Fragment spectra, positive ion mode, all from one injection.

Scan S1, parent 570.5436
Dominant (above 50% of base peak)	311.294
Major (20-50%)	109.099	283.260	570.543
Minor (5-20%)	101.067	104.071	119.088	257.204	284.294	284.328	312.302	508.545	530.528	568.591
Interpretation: By mass alone: 104.071 C4H10NO2+. Ranked ion formulas (unconfirmed): C35H72NO4+ (score 0.18, explains 41%). Observed at 611 s.

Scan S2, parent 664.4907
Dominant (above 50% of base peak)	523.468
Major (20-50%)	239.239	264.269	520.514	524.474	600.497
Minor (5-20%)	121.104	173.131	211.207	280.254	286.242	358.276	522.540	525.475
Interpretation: Ion formula probably C35H71NO8P+. Observed at 538 s.

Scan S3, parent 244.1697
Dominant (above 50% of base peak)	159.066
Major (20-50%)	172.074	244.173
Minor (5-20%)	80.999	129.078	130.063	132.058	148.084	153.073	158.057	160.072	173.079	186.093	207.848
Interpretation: The ion is C16H22NO+. A better scan would help confirm this. Observed at 326 s.

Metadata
Organism listed for the study: Pseudomonas aeruginosa group
Instrument: maXis
Health: cystic fibrosis
Setting: pH 7.5
Material: sputum culture in artificial CF medium
Title: WinCF pH Experiments
